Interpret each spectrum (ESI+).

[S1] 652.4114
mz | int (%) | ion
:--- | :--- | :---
89.0605 | 61 | C4H9O2+ (*CCOCCO)
133.0863 | 100 | C6H13O3+ (*CCOCCOCCO)
145.0482 | 43 | 
163.0612 | 29 | C6H11O5+
177.1122 | 56 | C8H17O4+ (*CCOCCOCCOCCO)
178.1170 | 19 | 
221.1394 | 16 | C10H21O5+ (*CCOCCOCCOCCOCCO)
313.1147 | 18 | C11H21O10+
325.1136 | 11 | C12H21O10+
337.1086 | 12 | 
635.3886 | 28 | C28H59O15+
652.4148 | 19 | C28H62NO15+ precursor
Assignment: Likely HO-PEG14-OH, OCCOCCOCCOCCOCCOCCOCCOCCOCCOCCOCCOCCOCCOCCO (C28H58O15, [M+NH4]+). It comes off at 4.0 min.
Possible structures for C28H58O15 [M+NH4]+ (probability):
- HO-PEG14-OH, OCCOCCOCCOCCOCCOCCOCCOCCOCCOCCOCCOCCOCCOCCO: 0.81
- something else: 0.19

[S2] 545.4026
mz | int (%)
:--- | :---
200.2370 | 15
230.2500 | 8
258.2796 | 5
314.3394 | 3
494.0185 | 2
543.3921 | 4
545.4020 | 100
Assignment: Ion formula probably C28H58NaO8+. Another ion of the same compound would help confirm this. It comes off at 8.6 min.

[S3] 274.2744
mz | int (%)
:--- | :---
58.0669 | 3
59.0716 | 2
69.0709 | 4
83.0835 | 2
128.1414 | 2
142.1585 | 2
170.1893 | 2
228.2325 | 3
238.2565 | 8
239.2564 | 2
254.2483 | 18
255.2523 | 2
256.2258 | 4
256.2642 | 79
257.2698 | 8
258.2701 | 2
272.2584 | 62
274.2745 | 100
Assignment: C16H36NO2+; most likely C16H35NO2 as [M+H]+. No structure assigned. It comes off at 5.9 min.

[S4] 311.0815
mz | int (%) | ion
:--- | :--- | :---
92.0502 | 7 | C6H6N+ (*c1ccc(N)cc1)
108.0448 | 35 | C6H6NO+
109.0465 | 2 | 
110.0595 | 2 | 
124.0507 | 2 | 
126.0677 | 1 | 
127.0506 | 3 | 
141.0536 | 4 | 
154.0622 | 10 | C6H8N3O2+ (*Nc1cc(OC)nc(OC)n1)
155.0688 | 8 | 
156.0116 | 37 | C6H6NO2S+ (*S(=O)(=O)c1ccc(N)cc1)
156.0772 | 100 | C6H10N3O2+ (*Nc1cc(OC)nc(OC)n1)
157.0138 | 3 | 
157.0487 | 3 | 
157.0793 | 7 | 
158.0082 | 2 | 
173.0592 | 8 | 
218.0245 | 8 | 
230.0806 | 5 | 
245.1043 | 11 | C12H13N4O2+
246.1045 | 1 | 
311.0814 | 19 | C12H15N4O4S+ precursor
Assignment: Likely Sulfadimethoxine, COc1cc(NS(=O)(=O)c2ccc(N)cc2)nc(OC)n1 (C12H14N4O4S, [M+H]+). Likely class: Benzene and substituted derivatives. It comes off at 4.5 min.
Possible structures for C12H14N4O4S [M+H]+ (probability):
- Sulfadimethoxine, COc1cc(NS(=O)(=O)c2ccc(N)cc2)nc(OC)n1: 0.79
- sulphamoprine, COc1cc(OC)nc(NS(=O)(=O)c2ccc(N)cc2)n1: 0.09
- Sulfadoxine, COc1ncnc(NS(=O)(=O)c2ccc(N)cc2)c1OC: 0.05
- something else: 0.07

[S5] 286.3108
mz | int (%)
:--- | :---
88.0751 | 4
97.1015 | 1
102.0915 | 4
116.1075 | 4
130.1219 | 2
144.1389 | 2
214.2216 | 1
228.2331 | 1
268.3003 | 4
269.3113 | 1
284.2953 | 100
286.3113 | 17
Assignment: Ion formula C18H40NO+; adduct and structure open. It comes off at 9.0 min.

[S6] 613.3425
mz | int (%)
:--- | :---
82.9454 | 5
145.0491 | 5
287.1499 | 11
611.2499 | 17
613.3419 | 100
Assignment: Ion formula probably C26H54NaO14+. Another ion of the same compound would help confirm this. It comes off at 3.9 min.

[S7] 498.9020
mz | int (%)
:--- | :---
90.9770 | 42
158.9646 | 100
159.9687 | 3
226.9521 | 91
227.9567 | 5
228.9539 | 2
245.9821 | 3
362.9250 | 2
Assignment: Probably not a sample metabolite as such: salt cluster ion, C7H3O10F6Na6+. It comes off at 0.3 min.

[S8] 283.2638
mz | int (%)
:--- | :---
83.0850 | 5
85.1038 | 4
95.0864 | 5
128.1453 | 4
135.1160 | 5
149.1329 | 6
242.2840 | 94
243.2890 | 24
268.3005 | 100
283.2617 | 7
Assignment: Ion formula probably C18H35O2+. The call may need more than this one scan. Some main peaks are unassigned, so the spectrum may be mixed. It comes off at 8.1 min.

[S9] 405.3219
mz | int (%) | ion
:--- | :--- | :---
69.0344 | 4 | 
73.0276 | 3 | 
81.0351 | 3 | 
85.0292 | 100 | C4H5O2+
86.0335 | 7 | 
87.0458 | 4 | 
91.0399 | 5 | C3H7O3+
97.0287 | 40 | C5H5O2+
99.0432 | 6 | 
101.0221 | 2 | 
103.0395 | 3 | 
109.0286 | 26 | C6H5O2+
110.0313 | 3 | 
115.0369 | 4 | 
127.0391 | 58 | C6H7O3+
128.0441 | 4 | 
145.0493 | 87 | C6H9O4+
146.0524 | 5 | 
163.0620 | 12 | 
Assignment: [M+H]+ of C22H44O6; a weak lead is 2-hexadecoxy-6-(hydroxymethyl)oxane-3,4,5-triol, CCCCCCCCCCCCCCCCOC1OC(CO)C(O)C(O)C1O or something close to it. Likely class: Fatty Acyls. It comes off at 7.8 min.
Possible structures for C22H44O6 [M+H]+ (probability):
- 2-hexadecoxy-6-(hydroxymethyl)oxane-3,4,5-triol, CCCCCCCCCCCCCCCCOC1OC(CO)C(O)C(O)C1O: 0.55
- something else: 0.45

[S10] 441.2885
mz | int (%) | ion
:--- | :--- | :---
71.0868 | 2 | 
85.1023 | 6 | C6H13+
89.0609 | 45 | C4H9O2+
90.0623 | 2 | 
99.1153 | 3 | 
107.0708 | 7 | C4H11O3+
124.9907 | 7 | C2H5O4S+
133.0872 | 24 | C6H13O3+
143.0012 | 4 | C2H7O5S+
151.0965 | 100 | C6H15O4+
152.1017 | 5 | 
155.1785 | 2 | 
230.2461 | 2 | 
258.2801 | 2 | 
286.3087 | 3 | 
361.3363 | 5 | 
362.3381 | 3 | 
Assignment: Ion formula probably C21H45O7S+. It comes off at 7.9 min.
Possible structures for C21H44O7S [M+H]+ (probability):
- 2-[2-(2-pentadecoxyethoxy)ethoxy]ethyl hydrogen sulfate, CCCCCCCCCCCCCCCOCCOCCOCCOS(=O)(=O)O: 0.44
- something else: 0.56

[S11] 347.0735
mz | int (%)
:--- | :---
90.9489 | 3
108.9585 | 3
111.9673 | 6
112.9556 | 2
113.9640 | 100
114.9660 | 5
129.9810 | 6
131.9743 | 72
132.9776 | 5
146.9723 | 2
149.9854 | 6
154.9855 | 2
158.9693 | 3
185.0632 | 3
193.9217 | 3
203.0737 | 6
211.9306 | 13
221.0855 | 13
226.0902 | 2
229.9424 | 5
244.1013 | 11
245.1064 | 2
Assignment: Reads as inorganic or metal-containing ion. It comes off at 4.7 min.

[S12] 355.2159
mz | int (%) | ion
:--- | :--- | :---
85.1015 | 5 | C6H13+
89.0596 | 41 | C4H9O2+
107.0710 | 100 | C4H11O3+
108.0728 | 7 | 
124.9897 | 19 | C2H5O4S+
Assignment: Ion formula probably C16H35O6S+. It comes off at 6.2 min.
Possible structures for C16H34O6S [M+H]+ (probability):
- 2-(2-dodecoxyethoxy)ethyl hydrogen sulfate, CCCCCCCCCCCCOCCOCCOS(=O)(=O)O: 0.48
- something else: 0.52

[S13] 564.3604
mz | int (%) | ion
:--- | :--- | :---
89.0591 | 35 | C4H9O2+ (*CCOCCO)
133.0868 | 100 | C6H13O3+ (*CCOCCOCCO)
177.1106 | 32 | 
449.1959 | 15 | 
508.1512 | 9 | 
547.3346 | 27 | C24H51O13+
Assignment: Likely dodecaethylene glycol, OCCOCCOCCOCCOCCOCCOCCOCCOCCOCCOCCOCCO (C24H50O13, [M+NH4]+). Likely class: Organooxygen compounds. A better scan would help confirm this. It comes off at 3.8 min.
Possible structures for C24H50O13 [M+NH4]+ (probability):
- dodecaethylene glycol, OCCOCCOCCOCCOCCOCCOCCOCCOCCOCCOCCOCCO: 0.76
- something else: 0.24

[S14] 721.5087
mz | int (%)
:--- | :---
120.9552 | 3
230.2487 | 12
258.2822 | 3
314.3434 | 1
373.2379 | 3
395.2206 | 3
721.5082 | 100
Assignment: Ion formula probably C36H74NaO12+. Another ion of the same compound would help confirm this. It comes off at 8.5 min.

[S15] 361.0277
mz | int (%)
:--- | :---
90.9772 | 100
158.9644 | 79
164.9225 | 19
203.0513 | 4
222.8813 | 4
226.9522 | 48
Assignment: Reads as inorganic or metal-containing ion. It comes off at 0.2 min.

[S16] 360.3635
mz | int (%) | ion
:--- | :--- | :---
91.0538 | 4 | C7H7+
117.0711 | 4 | 
119.0861 | 100 | C9H11+
120.0890 | 10 | 
240.2695 | 17 | C16H34N+
241.2744 | 3 | 
242.2881 | 4 | 
360.3630 | 13 | C25H46N+ precursor
Assignment: [M]+ of C25H46N; a weak lead is (4-ethylphenyl)methyl-dimethyl-tetradecylazanium, CCCCCCCCCCCCCC[N+](C)(C)Cc1ccc(CC)cc1 or something close to it. Likely class: Benzene and substituted derivatives. It comes off at 8.2 min.
Possible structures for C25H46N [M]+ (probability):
- (4-ethylphenyl)methyl-dimethyl-tetradecylazanium, CCCCCCCCCCCCCC[N+](C)(C)Cc1ccc(CC)cc1: 0.62
- something else: 0.38

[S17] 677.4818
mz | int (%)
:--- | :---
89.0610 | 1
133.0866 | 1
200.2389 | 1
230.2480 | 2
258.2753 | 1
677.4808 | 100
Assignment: Ion formula probably C34H70NaO11+. Another ion of the same compound would help confirm this. It comes off at 8.5 min.

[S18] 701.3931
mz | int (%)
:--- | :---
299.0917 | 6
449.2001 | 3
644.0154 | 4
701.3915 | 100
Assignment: Ion formula probably C30H62NaO16+. Another ion of the same compound would help confirm this. It comes off at 4.0 min.

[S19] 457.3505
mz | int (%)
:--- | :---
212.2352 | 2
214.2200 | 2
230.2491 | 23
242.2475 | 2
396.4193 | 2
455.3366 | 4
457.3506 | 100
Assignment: Ion formula C24H50NaO6+; adduct and structure open. Another ion of the same compound would help confirm this. It comes off at 8.5 min.

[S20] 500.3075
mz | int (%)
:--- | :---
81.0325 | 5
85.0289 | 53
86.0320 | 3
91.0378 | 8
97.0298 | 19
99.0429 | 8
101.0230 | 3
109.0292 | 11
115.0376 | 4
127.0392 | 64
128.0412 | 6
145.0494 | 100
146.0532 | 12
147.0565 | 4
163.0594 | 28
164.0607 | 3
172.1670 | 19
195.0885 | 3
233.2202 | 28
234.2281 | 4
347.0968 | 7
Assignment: Small ions: 127.0392 C6H7O3+, 109.0292 C6H5O2+, 85.0289 C4H5O2+. It comes off at 5.5 min.

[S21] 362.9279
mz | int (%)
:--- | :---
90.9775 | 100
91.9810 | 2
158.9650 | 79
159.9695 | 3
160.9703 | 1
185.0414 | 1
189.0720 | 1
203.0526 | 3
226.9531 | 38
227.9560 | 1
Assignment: Probably not a sample metabolite as such: salt cluster ion, C5H5O10Na6+. It comes off at 0.3 min.

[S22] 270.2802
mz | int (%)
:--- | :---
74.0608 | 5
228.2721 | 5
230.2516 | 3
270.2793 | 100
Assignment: C17H36NO+; most likely C17H35NO as [M+H]+. No structure assigned. It comes off at 8.7 min.

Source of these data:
Source given for the study: food metagenome
MS platform: maXis
Sample: method: C18 reverse phase, positive ESI, maXis Impact HD; extract: ethanol-water (9:1)
Data set: GFOP - Food - Plate1-26;28
Repository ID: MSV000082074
